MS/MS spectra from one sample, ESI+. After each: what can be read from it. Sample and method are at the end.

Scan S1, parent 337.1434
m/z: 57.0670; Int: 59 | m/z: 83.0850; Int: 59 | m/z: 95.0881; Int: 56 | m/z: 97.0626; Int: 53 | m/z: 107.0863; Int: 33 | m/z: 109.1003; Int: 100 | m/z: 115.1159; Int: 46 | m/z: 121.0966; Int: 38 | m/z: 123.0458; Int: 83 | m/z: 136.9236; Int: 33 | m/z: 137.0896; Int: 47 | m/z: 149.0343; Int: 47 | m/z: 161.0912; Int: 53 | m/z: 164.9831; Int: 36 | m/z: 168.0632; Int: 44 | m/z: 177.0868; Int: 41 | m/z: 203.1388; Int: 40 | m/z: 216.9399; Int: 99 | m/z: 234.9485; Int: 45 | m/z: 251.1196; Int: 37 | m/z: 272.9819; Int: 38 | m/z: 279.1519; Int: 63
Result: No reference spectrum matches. Formula: undetermined. By mass alone: 161.0912 C6H13N2O3+, 121.0966 C4H13N2O2+, 109.1003 C8H13+, 83.0850 C6H11+. Observed at 8.9 min.

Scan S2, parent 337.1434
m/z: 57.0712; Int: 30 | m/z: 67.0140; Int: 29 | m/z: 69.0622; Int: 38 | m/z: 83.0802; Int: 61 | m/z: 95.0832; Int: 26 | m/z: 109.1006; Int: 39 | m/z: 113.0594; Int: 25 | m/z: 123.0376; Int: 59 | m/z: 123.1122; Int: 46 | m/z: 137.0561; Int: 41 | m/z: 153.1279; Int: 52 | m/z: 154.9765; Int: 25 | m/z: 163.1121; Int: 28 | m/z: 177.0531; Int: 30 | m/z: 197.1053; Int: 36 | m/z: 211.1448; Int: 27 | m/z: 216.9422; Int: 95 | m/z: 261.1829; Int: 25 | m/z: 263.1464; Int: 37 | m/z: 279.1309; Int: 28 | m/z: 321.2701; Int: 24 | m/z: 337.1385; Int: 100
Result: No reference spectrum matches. Formula: undetermined. By mass alone: 163.1121 C11H15O+, 153.1279 C10H17O+, 109.1006 C8H13+. Observed at 8.9 min.

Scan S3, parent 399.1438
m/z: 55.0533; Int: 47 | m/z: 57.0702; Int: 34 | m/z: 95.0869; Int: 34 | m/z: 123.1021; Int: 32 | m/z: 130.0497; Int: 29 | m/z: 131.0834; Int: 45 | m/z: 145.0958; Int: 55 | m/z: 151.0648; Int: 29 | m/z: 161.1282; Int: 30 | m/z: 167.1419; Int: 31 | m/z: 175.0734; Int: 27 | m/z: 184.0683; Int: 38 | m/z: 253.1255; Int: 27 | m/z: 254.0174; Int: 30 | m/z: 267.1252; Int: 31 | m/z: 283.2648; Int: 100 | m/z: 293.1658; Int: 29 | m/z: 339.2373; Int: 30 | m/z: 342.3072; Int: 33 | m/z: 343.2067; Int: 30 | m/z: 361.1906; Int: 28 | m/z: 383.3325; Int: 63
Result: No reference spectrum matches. Formula: undetermined. By mass alone: 145.0958 C6H13N2O2+, 130.0497 C5H8NO3+, 57.0702 C4H9+, 55.0533 C4H7+. Observed at 8.9 min.

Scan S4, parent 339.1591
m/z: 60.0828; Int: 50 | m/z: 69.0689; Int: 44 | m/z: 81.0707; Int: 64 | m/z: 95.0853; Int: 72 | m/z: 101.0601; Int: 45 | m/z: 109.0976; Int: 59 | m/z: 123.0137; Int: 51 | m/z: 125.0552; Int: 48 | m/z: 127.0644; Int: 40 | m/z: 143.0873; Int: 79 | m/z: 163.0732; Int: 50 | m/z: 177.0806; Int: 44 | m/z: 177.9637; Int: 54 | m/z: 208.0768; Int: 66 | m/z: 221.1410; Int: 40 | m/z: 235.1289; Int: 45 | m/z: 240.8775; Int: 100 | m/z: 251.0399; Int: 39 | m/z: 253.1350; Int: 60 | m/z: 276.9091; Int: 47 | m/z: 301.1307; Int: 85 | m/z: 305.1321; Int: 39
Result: Ion formula probably C21H23O4+. Some main peaks are unassigned, so the spectrum may be mixed. Observed at 9.0 min.

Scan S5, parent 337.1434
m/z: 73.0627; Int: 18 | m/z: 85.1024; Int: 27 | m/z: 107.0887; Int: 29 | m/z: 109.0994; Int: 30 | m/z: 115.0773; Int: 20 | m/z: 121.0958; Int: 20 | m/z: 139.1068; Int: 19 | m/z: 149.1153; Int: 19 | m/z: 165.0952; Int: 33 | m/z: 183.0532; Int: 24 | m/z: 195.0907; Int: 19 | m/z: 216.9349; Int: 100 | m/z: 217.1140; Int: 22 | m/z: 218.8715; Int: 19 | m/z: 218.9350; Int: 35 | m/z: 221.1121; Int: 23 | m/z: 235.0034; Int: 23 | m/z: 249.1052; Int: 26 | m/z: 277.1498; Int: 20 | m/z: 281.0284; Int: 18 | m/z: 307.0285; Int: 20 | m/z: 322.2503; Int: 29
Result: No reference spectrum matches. Formula: undetermined. Observed at 9.0 min.

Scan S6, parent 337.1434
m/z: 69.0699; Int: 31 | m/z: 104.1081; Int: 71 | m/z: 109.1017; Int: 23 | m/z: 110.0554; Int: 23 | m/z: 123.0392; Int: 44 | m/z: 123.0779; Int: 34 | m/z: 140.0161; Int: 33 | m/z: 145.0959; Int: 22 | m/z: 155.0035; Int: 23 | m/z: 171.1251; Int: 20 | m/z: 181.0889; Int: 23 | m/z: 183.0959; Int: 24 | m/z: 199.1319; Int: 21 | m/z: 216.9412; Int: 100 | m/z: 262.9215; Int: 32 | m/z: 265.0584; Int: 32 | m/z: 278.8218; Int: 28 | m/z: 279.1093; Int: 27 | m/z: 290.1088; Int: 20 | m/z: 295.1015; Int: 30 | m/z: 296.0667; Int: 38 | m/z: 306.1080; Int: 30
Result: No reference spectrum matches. Formula: undetermined. By mass alone: 145.0959 C6H13N2O2+, 109.1017 C8H13+, 69.0699 C5H9+. Observed at 9.0 min.

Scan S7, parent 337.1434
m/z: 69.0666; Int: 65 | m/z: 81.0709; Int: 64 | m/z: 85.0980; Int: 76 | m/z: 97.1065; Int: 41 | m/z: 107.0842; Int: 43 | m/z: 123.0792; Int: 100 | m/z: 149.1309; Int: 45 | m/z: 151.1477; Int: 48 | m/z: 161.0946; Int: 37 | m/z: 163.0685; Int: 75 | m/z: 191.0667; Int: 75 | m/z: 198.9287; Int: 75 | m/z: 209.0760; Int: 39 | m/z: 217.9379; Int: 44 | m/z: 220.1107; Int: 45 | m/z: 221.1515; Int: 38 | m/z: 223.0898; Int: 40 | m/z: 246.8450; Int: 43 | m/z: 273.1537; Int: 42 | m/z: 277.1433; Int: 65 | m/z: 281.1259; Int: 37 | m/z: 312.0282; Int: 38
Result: Ion formula probably C21H21O4+. Some main peaks are unassigned, so the spectrum may be mixed. Observed at 9.1 min.

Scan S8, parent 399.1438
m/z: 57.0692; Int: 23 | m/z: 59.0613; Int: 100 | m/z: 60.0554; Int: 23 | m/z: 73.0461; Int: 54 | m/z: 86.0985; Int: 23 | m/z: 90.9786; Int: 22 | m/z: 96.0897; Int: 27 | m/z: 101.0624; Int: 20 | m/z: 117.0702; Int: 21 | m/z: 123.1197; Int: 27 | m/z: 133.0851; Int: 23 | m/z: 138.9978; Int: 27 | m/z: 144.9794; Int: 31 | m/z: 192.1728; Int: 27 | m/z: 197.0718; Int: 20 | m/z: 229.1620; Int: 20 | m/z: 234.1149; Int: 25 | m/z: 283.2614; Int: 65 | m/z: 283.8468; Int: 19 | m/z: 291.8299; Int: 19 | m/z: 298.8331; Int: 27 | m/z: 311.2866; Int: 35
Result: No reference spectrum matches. Formula: undetermined. By mass alone: 117.0702 C9H9+, 57.0692 C4H9+. Observed at 9.1 min.

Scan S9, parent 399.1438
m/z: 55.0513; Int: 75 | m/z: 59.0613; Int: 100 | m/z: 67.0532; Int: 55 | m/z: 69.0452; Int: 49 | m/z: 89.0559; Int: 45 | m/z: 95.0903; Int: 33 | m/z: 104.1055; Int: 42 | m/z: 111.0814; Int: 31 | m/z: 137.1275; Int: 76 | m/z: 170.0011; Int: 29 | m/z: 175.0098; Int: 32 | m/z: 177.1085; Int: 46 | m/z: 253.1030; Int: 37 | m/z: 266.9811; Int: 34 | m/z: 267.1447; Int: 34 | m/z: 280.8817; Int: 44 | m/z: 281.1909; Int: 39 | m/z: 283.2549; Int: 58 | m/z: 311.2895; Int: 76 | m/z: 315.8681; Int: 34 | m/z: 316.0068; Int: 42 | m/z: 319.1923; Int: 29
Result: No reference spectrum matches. Formula: undetermined. By mass alone: 69.0452 C3H5N2+, 67.0532 C5H7+. Observed at 9.2 min.

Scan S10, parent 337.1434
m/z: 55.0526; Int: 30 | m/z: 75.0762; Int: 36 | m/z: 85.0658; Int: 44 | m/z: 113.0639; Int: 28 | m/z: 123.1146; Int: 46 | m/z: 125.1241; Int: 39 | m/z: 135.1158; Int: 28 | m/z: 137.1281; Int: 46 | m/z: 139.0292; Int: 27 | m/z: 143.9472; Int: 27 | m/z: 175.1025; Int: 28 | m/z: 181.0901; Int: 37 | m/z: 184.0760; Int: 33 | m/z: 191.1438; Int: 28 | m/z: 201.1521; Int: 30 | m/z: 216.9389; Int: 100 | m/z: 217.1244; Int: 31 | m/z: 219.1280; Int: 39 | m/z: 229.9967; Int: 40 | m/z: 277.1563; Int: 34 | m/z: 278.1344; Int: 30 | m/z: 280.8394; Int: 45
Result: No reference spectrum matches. Formula: undetermined. By mass alone: 135.1158 C10H15+. Observed at 9.2 min.

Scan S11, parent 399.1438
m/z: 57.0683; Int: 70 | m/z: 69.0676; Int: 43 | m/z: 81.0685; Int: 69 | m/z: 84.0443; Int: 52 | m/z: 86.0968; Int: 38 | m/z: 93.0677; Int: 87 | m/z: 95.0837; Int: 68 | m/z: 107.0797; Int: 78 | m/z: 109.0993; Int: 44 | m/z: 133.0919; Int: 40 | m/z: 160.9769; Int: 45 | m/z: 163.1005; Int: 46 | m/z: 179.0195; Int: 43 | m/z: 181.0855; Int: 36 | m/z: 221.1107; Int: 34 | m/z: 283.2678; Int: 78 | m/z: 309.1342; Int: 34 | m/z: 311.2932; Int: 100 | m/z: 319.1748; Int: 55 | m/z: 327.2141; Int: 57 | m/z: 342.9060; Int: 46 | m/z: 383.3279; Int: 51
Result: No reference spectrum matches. Formula: undetermined. By mass alone: 86.0968 C5H12N+, 84.0443 C4H6NO+. Observed at 9.3 min.

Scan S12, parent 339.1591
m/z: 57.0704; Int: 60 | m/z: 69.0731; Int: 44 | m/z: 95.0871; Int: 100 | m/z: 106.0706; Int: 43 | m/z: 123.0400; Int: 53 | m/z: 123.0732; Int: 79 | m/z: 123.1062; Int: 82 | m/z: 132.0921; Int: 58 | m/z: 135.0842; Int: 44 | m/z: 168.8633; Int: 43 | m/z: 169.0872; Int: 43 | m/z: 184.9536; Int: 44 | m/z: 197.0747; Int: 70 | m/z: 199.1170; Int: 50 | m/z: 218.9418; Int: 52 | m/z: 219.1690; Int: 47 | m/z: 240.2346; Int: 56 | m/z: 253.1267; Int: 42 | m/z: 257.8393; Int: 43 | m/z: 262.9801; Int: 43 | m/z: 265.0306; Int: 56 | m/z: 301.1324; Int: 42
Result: Ion formula probably C21H23O4+. Some main peaks are unassigned, so the spectrum may be mixed. Observed at 9.3 min.

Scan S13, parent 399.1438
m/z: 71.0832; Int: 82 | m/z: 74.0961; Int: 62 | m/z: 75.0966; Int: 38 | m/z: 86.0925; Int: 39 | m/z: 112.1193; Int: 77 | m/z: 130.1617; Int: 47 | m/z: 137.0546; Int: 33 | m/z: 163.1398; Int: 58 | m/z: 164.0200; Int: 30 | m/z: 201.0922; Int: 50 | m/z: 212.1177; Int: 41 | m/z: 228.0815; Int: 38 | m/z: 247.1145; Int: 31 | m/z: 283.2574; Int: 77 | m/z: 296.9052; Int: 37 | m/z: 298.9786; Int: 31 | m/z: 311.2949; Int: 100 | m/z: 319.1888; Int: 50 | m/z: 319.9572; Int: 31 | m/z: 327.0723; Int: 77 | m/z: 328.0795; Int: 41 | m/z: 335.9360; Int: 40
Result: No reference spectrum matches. Formula: undetermined. By mass alone: 74.0961 C4H12N+. Observed at 9.4 min.

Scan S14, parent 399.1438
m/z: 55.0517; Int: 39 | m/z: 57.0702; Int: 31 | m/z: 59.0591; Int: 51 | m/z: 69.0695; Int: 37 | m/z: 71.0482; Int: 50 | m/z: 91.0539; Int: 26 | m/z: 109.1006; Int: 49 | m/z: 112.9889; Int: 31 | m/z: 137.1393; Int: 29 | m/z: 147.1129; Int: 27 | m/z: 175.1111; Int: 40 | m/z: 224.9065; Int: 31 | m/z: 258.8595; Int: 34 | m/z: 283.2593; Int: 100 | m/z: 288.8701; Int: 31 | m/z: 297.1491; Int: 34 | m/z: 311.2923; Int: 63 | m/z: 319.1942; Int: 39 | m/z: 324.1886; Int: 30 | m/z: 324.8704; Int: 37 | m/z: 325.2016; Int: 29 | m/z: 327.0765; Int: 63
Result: Ion formula probably C22H23O7+. Some main peaks are unassigned, so the spectrum may be mixed. Observed at 9.4 min.

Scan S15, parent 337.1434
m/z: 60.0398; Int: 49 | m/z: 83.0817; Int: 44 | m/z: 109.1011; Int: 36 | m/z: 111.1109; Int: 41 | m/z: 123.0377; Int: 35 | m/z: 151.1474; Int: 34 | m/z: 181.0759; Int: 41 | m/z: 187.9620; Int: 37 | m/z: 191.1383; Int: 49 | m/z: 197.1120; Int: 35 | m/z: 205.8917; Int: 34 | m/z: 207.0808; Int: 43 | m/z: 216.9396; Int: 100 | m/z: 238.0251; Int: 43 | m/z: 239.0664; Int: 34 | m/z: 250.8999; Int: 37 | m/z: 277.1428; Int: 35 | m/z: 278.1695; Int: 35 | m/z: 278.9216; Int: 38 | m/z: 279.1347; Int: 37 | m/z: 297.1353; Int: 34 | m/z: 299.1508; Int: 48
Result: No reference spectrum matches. Formula: undetermined. By mass alone: 151.1474 C11H19+, 109.1011 C8H13+. Observed at 9.5 min.

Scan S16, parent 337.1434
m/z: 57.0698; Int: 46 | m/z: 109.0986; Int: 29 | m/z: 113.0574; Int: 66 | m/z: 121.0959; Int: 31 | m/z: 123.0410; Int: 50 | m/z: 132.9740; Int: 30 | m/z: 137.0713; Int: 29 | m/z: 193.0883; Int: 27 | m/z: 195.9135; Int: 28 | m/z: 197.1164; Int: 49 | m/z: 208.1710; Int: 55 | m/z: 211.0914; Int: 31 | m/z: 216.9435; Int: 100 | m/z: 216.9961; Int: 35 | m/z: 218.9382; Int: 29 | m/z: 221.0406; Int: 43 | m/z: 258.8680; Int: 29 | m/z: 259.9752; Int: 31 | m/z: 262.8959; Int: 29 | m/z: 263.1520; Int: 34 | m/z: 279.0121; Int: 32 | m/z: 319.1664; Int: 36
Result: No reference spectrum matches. Formula: undetermined. By mass alone: 121.0959 C4H13N2O2+, 57.0698 C4H9+. Observed at 9.5 min.

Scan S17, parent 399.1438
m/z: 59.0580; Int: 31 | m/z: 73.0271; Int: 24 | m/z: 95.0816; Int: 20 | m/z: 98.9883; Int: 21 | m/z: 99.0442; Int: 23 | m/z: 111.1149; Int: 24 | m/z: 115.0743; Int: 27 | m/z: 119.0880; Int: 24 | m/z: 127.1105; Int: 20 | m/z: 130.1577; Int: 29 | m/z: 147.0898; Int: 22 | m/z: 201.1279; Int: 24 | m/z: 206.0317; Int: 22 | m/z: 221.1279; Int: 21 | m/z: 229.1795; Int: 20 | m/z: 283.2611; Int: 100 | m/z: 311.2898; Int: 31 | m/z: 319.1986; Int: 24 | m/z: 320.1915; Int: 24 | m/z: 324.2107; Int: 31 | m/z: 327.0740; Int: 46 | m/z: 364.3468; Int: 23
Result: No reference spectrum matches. Formula: undetermined. By mass alone: 130.1577 C8H20N+, 99.0442 C5H7O2+. Observed at 9.5 min.

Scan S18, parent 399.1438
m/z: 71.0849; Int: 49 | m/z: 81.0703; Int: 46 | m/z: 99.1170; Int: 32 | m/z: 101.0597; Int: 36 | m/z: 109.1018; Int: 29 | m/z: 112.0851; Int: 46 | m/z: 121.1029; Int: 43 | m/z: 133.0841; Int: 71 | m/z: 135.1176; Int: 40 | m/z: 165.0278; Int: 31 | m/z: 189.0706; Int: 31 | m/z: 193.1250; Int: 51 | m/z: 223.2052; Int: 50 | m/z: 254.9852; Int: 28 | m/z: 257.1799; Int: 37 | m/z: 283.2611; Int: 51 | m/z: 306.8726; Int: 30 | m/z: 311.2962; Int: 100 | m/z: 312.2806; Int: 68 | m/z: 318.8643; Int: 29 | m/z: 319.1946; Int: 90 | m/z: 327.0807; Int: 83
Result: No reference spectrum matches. Formula: undetermined. By mass alone: 109.1018 C8H13+, 101.0597 C5H9O2+, 99.1170 C7H15+, 81.0703 C6H9+, 71.0849 C5H11+. Observed at 9.6 min.

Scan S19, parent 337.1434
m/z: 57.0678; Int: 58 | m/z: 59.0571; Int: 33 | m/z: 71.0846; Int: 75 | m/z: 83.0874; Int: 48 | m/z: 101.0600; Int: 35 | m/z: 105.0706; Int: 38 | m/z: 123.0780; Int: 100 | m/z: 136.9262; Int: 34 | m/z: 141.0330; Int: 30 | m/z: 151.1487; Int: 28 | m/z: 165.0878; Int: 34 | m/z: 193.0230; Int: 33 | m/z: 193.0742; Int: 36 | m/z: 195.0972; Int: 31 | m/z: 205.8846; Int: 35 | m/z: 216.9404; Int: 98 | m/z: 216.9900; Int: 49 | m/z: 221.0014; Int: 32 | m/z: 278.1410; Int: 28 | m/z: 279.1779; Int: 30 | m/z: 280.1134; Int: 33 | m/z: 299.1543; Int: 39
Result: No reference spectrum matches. Formula: undetermined. By mass alone: 151.1487 C11H19+, 101.0600 C5H9O2+, 71.0846 C5H11+. Observed at 9.6 min.

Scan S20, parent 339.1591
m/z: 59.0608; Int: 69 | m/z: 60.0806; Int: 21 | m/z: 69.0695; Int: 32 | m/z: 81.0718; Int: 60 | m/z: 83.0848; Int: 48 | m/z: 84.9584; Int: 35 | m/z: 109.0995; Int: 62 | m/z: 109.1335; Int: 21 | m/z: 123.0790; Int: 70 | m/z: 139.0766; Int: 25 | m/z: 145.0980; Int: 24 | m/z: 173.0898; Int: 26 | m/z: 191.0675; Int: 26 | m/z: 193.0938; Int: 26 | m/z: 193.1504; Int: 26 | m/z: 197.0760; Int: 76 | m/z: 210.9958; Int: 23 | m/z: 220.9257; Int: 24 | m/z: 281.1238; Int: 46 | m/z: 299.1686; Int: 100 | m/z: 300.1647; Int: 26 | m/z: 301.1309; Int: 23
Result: Ion formula probably C21H23O4+. A better scan would help confirm this. Some main peaks are unassigned, so the spectrum may be mixed. Observed at 9.7 min.

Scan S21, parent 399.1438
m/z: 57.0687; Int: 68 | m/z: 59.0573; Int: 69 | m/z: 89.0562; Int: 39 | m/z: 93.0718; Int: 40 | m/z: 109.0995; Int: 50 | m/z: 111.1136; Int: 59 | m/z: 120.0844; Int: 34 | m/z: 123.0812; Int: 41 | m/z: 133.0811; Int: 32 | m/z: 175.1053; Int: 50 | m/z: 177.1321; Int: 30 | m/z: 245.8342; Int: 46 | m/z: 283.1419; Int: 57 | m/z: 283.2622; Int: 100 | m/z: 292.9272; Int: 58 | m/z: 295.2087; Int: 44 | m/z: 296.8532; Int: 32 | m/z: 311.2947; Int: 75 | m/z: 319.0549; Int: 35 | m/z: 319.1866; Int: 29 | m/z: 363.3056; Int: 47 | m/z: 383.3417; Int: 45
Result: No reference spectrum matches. Formula: undetermined. Precursor loses SO3 to 319.1866. By mass alone: 57.0687 C4H9+. Observed at 9.8 min.

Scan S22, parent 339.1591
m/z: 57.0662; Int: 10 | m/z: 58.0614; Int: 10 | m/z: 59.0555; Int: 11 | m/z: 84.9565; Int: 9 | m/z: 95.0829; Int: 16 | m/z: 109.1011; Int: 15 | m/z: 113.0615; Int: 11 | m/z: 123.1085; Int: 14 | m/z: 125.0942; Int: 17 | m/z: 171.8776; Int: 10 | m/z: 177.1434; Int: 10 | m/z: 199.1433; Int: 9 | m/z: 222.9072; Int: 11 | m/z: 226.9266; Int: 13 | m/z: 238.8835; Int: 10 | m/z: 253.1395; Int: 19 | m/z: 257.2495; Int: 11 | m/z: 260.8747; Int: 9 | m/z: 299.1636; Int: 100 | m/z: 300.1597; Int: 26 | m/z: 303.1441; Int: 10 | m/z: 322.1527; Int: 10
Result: Ion formula probably C21H23O4+. Some main peaks are unassigned, so the spectrum may be mixed. Observed at 9.8 min.

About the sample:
Sample origin: Homo sapiens
MS platform: 6520 Quadrupole Time-of-Flight LC/MS
Study design: In vitro metabolism of curcumin by human liver microsomes, analysed by LC-MS to detect curcumin metabolites.
Preparation in this study: Curcumin incubated with human liver microsomes in vitro; analysed by LC-QTOF MS on an Agilent 6520.
Material: human liver microsomes
Treatment: curcumin
Setting: in vitro incubation
Data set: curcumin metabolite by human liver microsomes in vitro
Tags: curcumin, metabolite
MassIVE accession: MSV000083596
